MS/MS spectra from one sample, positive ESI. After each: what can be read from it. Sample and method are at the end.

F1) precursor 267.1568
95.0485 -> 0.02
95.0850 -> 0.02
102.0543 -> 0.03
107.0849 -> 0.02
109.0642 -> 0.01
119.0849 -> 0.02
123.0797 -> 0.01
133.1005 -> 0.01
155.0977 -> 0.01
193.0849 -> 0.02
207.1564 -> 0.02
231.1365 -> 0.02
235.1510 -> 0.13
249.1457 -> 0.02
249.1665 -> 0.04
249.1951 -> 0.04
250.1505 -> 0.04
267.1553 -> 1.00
Ion formula probably C13H24NaO4+. This spectrum alone may not be enough to confirm it. Eluted at 283 s.

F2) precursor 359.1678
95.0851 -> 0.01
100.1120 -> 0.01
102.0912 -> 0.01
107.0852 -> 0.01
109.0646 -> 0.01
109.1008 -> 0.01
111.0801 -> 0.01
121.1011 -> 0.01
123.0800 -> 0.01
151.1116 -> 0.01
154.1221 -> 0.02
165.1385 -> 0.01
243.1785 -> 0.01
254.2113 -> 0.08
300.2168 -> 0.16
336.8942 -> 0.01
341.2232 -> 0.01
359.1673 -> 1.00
Fragments with one fitting formula: 165.1385 C10H17N2+, 154.1221 C9H16NO+, 151.1116 C10H15O+, 123.0800 C8H11O+, 121.1011 C9H13+, 111.0801 C7H11O+, 109.1008 C8H13+, 109.0646 C7H9O+, 107.0852 C8H11+, 102.0912 C5H12NO+, 100.1120 C6H14N+, 95.0851 C7H11+. Eluted at 283 s.

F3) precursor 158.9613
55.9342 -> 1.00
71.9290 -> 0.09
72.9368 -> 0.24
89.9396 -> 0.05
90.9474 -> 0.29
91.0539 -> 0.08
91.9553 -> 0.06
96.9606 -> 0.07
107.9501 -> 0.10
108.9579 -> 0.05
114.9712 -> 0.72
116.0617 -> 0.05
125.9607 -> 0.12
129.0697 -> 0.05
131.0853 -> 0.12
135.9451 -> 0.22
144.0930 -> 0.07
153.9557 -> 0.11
Reads as inorganic or metal-containing ion. Confidence 0.80. Eluted at 288 s.

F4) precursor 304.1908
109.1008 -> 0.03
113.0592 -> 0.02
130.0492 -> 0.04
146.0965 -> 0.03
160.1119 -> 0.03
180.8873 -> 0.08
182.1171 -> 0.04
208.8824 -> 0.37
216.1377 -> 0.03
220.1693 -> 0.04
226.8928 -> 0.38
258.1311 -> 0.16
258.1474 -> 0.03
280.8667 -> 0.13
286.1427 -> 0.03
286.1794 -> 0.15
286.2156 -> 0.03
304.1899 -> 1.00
Composition C18H26NO3+; not identified further. Another ion of the same compound would help confirm this. Eluted at 289 s.

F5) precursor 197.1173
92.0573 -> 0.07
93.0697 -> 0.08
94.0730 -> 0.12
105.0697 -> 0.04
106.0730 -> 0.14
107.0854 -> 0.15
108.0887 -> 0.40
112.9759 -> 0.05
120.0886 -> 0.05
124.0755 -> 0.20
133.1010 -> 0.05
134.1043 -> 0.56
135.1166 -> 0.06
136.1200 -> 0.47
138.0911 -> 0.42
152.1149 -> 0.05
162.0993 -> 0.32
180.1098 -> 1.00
Ion formula probably C11H17O3+. Another ion of the same compound would help confirm this. Some main peaks are unassigned, so the spectrum may be mixed. Eluted at 291 s.

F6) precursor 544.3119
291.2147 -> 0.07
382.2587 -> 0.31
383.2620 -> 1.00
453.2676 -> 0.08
C27H46NO10+; most likely C27H45NO10 as [M+H]+. No structure assigned. Confidence 0.73. Eluted at 292 s.
Peak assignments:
- 382.2587 = C21H36NO5+
- 383.2620 = C18H39O8+
- 453.2676 = C21H41O10+ (loss of C6H5N)

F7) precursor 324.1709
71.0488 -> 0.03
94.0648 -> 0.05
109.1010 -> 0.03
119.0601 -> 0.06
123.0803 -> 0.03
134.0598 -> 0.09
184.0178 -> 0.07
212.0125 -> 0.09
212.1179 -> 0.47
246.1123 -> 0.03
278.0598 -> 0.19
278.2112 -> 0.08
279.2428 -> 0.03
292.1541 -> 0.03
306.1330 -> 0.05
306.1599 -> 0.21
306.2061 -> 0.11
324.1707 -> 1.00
C19H22N3O2+; most likely C19H21N3O2 as [M+H]+. No structure assigned. Confidence 0.79. Eluted at 292 s.
Peak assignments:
- 71.0488 = C4H7O+
- 94.0648 = C6H8N+
- 109.1010 = C8H13+
- 119.0601 = C7H7N2+
- 123.0803 = C8H11O+
- 134.0598 = C8H8NO+
- 212.1179 = C13H14N3+
- 306.1599 = C19H20N3O+ (loss of H2O)
- 324.1707 = precursor

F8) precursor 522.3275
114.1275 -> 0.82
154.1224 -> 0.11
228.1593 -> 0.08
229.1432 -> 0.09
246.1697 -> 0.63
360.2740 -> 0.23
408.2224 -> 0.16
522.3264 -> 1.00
Ion formula probably C25H48NO10+. Confidence 0.58. Eluted at 293 s.
Peak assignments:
- 114.1275 = C7H16N+
- 154.1224 = C9H16NO+
- 228.1593 = C12H22NO3+
- 229.1432 = C12H21O4+
- 246.1697 = C12H24NO4+
- 360.2740 = C19H38NO5+
- 408.2224 = C18H34NO9+
- 522.3264 = precursor

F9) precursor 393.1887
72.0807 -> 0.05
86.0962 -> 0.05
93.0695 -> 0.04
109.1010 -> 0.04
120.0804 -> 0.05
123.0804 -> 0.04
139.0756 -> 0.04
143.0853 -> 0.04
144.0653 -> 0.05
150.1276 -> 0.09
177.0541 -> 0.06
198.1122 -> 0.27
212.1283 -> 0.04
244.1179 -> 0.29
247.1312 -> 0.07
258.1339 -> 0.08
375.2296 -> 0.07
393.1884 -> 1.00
Mass differences fit C6H10O4 to 247.1312. Fragments with one fitting formula: 150.1276 C10H16N+, 144.0653 C6H10NO3+, 143.0853 C11H11+, 123.0804 C8H11O+, 120.0804 C8H10N+, 109.1010 C8H13+, 93.0695 C7H9+, 86.0962 C5H12N+, 72.0807 C4H10N+. Commonly read as 120.0804 (phenylalanine immonium), 86.0962 (leucine or isoleucine immonium), though other structures fit. Eluted at 296 s.

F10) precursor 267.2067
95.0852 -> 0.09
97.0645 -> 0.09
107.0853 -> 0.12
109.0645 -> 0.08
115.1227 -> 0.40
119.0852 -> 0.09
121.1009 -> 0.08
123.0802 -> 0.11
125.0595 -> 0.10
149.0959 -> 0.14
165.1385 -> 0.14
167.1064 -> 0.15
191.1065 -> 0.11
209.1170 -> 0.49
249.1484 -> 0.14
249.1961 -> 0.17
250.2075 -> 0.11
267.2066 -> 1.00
Ion formula probably C15H27N2O2+. Another ion of the same compound would help confirm this. Confidence 0.51. Eluted at 298 s.
Peak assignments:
- 95.0852 = C7H11+
- 97.0645 = C6H9O+
- 107.0853 = C8H11+
- 109.0645 = C7H9O+
- 115.1227 = C6H15N2+
- 119.0852 = C9H11+
- 121.1009 = C9H13+
- 123.0802 = C8H11O+
- 125.0595 = C7H9O2+
- 149.0959 = C10H13O+
- 165.1385 = C10H17N2+
- 167.1064 = C10H15O2+
- 249.1961 = C15H25N2O+ (loss of H2O)
- 267.2066 = precursor

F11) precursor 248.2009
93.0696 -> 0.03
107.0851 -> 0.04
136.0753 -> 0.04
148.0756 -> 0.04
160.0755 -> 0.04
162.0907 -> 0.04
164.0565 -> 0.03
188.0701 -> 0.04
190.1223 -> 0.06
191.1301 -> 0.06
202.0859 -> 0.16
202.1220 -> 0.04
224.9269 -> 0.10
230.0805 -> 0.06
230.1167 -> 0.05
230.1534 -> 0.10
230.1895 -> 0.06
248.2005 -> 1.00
Ion formula probably C16H26NO+. Confidence 0.87. Eluted at 300 s.
Structure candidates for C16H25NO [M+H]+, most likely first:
- Butidrine, CCC(C)NCC(O)c1ccc2c(c1)CCCC2 24%
- 12-epi-lycopodine, CC1CC2CC(=O)C3CCCN4CCCC2C34C1 8%
- something else 68%
Peak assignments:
- 93.0696 = C7H9+
- 107.0851 = C8H11+
- 136.0753 = C8H10NO+
- 148.0756 = C9H10NO+
- 162.0907 = C10H12NO+ (loss of C6H14)
- 190.1223 = C12H16NO+ (loss of C4H10)
- 191.1301 = C12H17NO+•
- 230.1895 = C16H24N+ (loss of H2O)
- 248.2005 = precursor

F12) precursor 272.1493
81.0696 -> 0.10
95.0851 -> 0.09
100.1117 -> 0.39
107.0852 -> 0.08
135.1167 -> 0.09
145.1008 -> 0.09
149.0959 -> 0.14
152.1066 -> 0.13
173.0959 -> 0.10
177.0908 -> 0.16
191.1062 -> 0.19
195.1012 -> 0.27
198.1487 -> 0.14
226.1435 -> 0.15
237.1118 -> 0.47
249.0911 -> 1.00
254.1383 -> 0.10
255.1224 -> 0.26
Composition C13H22NO5+; not identified further. Confidence 1.00. Eluted at 302 s.
Peak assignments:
- 81.0696 = C6H9+
- 95.0851 = C7H11+
- 107.0852 = C8H11+
- 135.1167 = C10H15+
- 145.1008 = C11H13+
- 149.0959 = C10H13O+
- 152.1066 = C9H14NO+
- 173.0959 = C12H13O+ (loss of CH9NO4)
- 177.0908 = C11H13O2+ (loss of C2H9NO3)
- 191.1062 = C12H15O2+ (loss of CH7NO3)
- 195.1012 = C11H15O3+ (loss of C2H7NO2)
- 198.1487 = C11H20NO2+ (loss of C2H2O3)
- 226.1435 = C12H20NO3+ (loss of CH2O2)
- 237.1118 = C13H17O4+ (loss of H2O + NH3)
- 254.1383 = C13H20NO4+ (loss of H2O)
- 255.1224 = C13H19O5+ (loss of NH3)

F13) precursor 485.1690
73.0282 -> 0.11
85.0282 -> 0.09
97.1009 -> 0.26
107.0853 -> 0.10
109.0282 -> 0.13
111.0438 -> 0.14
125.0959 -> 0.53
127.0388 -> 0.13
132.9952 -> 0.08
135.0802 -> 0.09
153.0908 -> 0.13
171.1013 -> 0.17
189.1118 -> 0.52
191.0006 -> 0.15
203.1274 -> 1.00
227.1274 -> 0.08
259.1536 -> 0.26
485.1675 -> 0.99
Fragments with one fitting formula: 171.1013 C9H15O3+, 153.0908 C9H13O2+, 135.0802 C9H11O+, 127.0388 C6H7O3+, 125.0959 C8H13O+, 111.0438 C6H7O2+, 109.0282 C6H5O2+, 107.0853 C8H11+, 97.1009 C7H13+, 85.0282 C4H5O2+, 73.0282 C3H5O2+. Candidate ion formulas, none certain: C19H33O12S+, score 0.22. Eluted at 302 s.

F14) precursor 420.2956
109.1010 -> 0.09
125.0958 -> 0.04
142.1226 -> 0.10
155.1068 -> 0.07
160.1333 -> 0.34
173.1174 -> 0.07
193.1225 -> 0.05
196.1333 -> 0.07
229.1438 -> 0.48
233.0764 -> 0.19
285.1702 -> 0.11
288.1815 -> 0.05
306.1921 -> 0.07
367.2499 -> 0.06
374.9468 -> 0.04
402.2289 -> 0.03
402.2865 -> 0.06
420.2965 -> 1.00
Fragments with one fitting formula: 160.1333 C8H18NO2+, 155.1068 C9H15O2+, 142.1226 C8H16NO+, 125.0958 C8H13O+, 109.1010 C8H13+. Eluted at 304 s.

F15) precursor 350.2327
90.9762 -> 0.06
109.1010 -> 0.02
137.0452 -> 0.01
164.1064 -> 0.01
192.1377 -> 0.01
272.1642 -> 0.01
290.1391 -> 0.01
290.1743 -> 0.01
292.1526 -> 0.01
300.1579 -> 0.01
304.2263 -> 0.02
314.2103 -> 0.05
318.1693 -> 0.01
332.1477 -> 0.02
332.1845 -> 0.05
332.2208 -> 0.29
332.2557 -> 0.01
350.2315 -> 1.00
C20H32NO4+; most likely C20H31NO4 as [M+H]+. No structure assigned. Confidence 0.81. Eluted at 305 s.
Peak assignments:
- 109.1010 = C8H13+
- 164.1064 = C10H14NO+
- 272.1642 = C17H22NO2+ (loss of C3H10O2)
- 290.1743 = C17H24NO3+ (loss of C3H8O)
- 304.2263 = C19H30NO2+ (loss of CH2O2)
- 314.2103 = C20H28NO2+ (loss of 2 H2O)
- 332.2208 = C20H30NO3+ (loss of H2O)
- 350.2315 = precursor

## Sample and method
Instrument: Orbitrap Fusion Lumos
Preparation in this study: Solid-phase extracted (PPL) marine DOM and algal extracts, reversed-phase LC-MS/MS in positive mode on Orbitrap Fusion Lumos.
Material: algal extract
Method: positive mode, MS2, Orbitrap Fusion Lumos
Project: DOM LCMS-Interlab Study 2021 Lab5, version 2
